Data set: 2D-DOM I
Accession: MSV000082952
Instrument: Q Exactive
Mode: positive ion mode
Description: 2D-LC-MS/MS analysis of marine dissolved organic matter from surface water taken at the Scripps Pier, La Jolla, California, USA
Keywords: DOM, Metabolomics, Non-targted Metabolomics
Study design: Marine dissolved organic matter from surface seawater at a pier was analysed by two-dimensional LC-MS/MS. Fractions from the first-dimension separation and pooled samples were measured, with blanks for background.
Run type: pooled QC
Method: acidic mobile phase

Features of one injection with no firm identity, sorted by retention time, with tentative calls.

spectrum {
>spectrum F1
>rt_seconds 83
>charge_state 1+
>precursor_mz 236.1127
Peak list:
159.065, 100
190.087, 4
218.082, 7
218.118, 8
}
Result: [M+NH4]+ of C9H14O6, probably triacetin, CC(=O)OCC(COC(C)=O)OC(C)=O. (p = 0.79).
Chance of each structure for C9H14O6 [M+NH4]+: triacetin, CC(=O)OCC(COC(C)=O)OC(C)=O (79%) | 1,1-diacetyloxypropan-2-yl acetate, CC(=O)OC(C)C(OC(C)=O)OC(C)=O (4%) | not listed (17%)

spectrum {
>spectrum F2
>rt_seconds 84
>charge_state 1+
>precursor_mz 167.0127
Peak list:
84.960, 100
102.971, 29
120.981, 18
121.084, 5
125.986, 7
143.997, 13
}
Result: Reads as inorganic or metal-containing ion. (p = 0.80)

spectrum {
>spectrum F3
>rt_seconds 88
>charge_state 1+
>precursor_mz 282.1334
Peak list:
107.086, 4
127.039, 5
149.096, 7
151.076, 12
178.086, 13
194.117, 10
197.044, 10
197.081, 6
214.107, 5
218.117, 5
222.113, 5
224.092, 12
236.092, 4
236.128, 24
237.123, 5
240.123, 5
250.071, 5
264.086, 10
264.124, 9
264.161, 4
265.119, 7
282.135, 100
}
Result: Mass differences fit H2O to 264.124, C2H2O to 240.123, CH2O2 to 236.128, CH2O2 + H2O to 218.117. Tentatively CC(=O)CC(C)NC(Cc1ccc(O)c(O)c1)C(=O)O or a related isomer (C14H19NO5, [M+H]+). (p = 0.67)

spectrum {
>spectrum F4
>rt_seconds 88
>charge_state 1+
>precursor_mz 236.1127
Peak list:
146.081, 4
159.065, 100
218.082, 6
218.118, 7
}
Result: [M+NH4]+ of C9H14O6, probably triacetin, CC(=O)OCC(COC(C)=O)OC(C)=O. (p = 0.79).
Chance of each structure for C9H14O6 [M+NH4]+: triacetin, CC(=O)OCC(COC(C)=O)OC(C)=O (79%) | 1,1-diacetyloxypropan-2-yl acetate, CC(=O)OC(C)C(OC(C)=O)OC(C)=O (4%) | not listed (17%)

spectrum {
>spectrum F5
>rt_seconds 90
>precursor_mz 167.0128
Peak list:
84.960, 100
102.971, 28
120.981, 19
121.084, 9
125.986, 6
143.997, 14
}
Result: Reads as inorganic or metal-containing ion. (p = 0.80)

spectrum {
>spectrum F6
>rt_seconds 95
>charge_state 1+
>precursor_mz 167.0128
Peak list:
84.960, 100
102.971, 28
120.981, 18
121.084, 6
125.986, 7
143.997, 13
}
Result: Reads as inorganic or metal-containing ion. (p = 0.80)

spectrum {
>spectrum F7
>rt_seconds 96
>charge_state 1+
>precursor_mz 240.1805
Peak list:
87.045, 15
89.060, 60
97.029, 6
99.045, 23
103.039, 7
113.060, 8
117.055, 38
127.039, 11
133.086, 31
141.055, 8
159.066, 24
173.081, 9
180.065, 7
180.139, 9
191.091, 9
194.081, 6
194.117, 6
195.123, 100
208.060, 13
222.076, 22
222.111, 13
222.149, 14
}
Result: Mass differences fit C2H7N to 195.123. Likely formula C10H22O5 ([M+NH4]+, ion C10H26NO5+). This scan alone may not settle the call. (p = 0.85)

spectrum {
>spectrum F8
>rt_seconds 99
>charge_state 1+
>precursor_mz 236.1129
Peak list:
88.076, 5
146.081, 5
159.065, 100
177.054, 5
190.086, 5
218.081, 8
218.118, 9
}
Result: [M+NH4]+ of C9H14O6, probably triacetin, CC(=O)OCC(COC(C)=O)OC(C)=O. (p = 0.78).
Chance of each structure for C9H14O6 [M+NH4]+: triacetin, CC(=O)OCC(COC(C)=O)OC(C)=O (78%) | 1,1-diacetyloxypropan-2-yl acetate, CC(=O)OC(C)C(OC(C)=O)OC(C)=O (4%) | not listed (18%)

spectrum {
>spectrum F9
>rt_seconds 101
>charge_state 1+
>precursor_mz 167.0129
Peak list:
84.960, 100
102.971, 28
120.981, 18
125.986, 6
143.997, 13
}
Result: Reads as inorganic or metal-containing ion. (p = 0.80)

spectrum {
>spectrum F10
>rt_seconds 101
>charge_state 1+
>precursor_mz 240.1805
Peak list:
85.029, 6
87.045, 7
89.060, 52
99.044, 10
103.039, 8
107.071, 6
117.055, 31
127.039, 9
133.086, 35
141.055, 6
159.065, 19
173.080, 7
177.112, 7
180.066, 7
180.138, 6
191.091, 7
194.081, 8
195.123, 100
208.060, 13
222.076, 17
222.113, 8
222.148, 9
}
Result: Mass differences fit C2H7N to 195.123. Likely formula C10H22O5 ([M+NH4]+, ion C10H26NO5+). Class: Organooxygen compounds. (p = 0.87).
Chance of each structure for C10H22O5 [M+NH4]+: 3,6,9,12-Tetraoxatetradecan-1-ol, CCOCCOCCOCCOCCO (43%) | not listed (57%)

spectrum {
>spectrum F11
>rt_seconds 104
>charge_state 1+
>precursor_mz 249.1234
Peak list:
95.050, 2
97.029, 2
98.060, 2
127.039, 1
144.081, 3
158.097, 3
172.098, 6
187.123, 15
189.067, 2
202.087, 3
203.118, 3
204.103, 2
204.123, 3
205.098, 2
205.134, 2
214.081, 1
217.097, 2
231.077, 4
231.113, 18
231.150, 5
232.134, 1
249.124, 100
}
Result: Mass differences fit H2O to 231.113, CO2 to 205.134, CH2O2 to 203.118. Likely formula C13H16N2O3 ([M+H]+, ion C13H17N2O3+). (p = 0.87)

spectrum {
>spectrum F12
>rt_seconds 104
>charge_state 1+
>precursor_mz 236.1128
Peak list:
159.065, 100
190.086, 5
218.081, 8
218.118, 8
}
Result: [M+NH4]+ of C9H14O6, probably triacetin, CC(=O)OCC(COC(C)=O)OC(C)=O. (p = 0.79).
Chance of each structure for C9H14O6 [M+NH4]+: triacetin, CC(=O)OCC(COC(C)=O)OC(C)=O (79%) | 1,1-diacetyloxypropan-2-yl acetate, CC(=O)OC(C)C(OC(C)=O)OC(C)=O (4%) | not listed (17%)

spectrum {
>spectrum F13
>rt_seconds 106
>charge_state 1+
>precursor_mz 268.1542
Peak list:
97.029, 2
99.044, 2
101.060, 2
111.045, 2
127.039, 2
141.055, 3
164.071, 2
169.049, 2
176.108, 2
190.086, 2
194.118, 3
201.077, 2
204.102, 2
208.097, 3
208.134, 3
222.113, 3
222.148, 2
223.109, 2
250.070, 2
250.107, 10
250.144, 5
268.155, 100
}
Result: Mass differences fit H2O to 250.144, CH2O2 to 222.148, C2H6O to 222.113, C2H4O2 to 208.134. Composition C14H22NO4+; not identified further. (p = 1.00).
Chance of each structure for C14H21NO4 [M+H]+: 3,5-diethoxycarbonyl-1,4-dihydrocollidine, CCOC(=O)C1=C(C)NC(C)=C(C(=O)OCC)C1C (39%) | CC(C)CC(NCCc1ccc(O)c(O)c1)C(=O)O (6%) | 3-(3,4-dihydroxyphenyl)-2-(pentylamino)propanoic acid, CCCCCNC(Cc1ccc(O)c(O)c1)C(=O)O (5%) | CCCC(C)NC(Cc1ccc(O)c(O)c1)C(=O)O (5%) | not listed (45%)

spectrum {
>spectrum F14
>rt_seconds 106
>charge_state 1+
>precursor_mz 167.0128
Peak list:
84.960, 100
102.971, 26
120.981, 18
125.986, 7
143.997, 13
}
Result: Reads as inorganic or metal-containing ion. (p = 0.80)

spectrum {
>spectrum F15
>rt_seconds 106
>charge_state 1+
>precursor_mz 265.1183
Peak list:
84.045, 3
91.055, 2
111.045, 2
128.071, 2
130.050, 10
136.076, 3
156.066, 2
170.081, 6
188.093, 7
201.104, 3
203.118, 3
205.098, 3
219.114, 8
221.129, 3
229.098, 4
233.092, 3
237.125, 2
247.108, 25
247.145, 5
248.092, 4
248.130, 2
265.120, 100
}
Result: Mass differences fit NH3 to 248.092, H2O to 247.108, 2 H2O to 229.098, CH2O2 to 219.114. Likely formula C13H16N2O4 ([M+H]+, ion C13H17N2O4+). (p = 0.76)

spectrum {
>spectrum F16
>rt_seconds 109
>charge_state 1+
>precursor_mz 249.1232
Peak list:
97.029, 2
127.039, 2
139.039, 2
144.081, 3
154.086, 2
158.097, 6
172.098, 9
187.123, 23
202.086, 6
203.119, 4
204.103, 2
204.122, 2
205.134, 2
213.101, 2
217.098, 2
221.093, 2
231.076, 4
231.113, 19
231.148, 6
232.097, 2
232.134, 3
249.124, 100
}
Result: Mass differences fit NH3 to 232.097, H2O to 231.113, CH4O to 217.098, CH2O2 to 203.119. Likely formula C13H16N2O3 ([M+H]+, ion C13H17N2O3+). (p = 0.88)

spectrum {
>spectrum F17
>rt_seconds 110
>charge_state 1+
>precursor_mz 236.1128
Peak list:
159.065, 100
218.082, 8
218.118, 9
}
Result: [M+NH4]+ of C9H14O6, probably triacetin, CC(=O)OCC(COC(C)=O)OC(C)=O. (p = 0.79).
Chance of each structure for C9H14O6 [M+NH4]+: triacetin, CC(=O)OCC(COC(C)=O)OC(C)=O (79%) | 1,1-diacetyloxypropan-2-yl acetate, CC(=O)OC(C)C(OC(C)=O)OC(C)=O (4%) | not listed (17%)

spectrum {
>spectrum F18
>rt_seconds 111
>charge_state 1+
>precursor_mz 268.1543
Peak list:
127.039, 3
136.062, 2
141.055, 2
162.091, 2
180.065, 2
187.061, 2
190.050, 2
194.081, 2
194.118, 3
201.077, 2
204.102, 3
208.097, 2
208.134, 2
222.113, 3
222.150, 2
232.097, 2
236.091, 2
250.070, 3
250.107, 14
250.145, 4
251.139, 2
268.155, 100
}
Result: Mass differences fit H2O to 250.145, CH2O2 to 222.150, C2H6O to 222.113, C2H4O2 to 208.134. Likely formula C14H21NO4 ([M+H]+, ion C14H22NO4+). (p = 0.76)

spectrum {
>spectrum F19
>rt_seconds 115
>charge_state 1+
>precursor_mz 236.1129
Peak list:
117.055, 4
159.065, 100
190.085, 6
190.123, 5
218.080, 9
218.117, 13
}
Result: [M+NH4]+ of C9H14O6, probably triacetin, CC(=O)OCC(COC(C)=O)OC(C)=O. (p = 0.79).
Chance of each structure for C9H14O6 [M+NH4]+: triacetin, CC(=O)OCC(COC(C)=O)OC(C)=O (79%) | 1,1-diacetyloxypropan-2-yl acetate, CC(=O)OC(C)C(OC(C)=O)OC(C)=O (4%) | not listed (17%)

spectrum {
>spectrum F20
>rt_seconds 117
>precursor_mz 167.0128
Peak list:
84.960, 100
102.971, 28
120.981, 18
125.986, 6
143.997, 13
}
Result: Reads as inorganic or metal-containing ion. (p = 0.80)

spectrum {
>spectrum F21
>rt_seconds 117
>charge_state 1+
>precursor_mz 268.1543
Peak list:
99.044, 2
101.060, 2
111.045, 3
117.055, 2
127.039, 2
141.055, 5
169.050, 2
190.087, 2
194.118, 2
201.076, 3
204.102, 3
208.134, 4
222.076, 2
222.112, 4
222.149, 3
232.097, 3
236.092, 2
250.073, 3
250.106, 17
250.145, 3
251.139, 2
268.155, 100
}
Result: Mass differences fit H2O to 250.145, CH2O2 to 222.149, C2H6O to 222.112, C2H4O2 to 208.134. Likely formula C14H21NO4 ([M+H]+, ion C14H22NO4+). (p = 0.77)

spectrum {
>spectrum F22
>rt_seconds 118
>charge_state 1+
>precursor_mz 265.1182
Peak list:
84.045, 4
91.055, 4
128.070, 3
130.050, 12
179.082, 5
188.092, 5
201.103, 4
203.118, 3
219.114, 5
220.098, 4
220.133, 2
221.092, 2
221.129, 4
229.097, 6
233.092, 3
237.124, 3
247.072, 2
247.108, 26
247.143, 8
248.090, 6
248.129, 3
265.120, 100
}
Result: Mass differences fit H2O to 247.108, 2 H2O to 229.097, CO2 to 221.129, CH2O2 to 219.114. Likely formula C13H16N2O4 ([M+H]+, ion C13H17N2O4+). (p = 0.76)
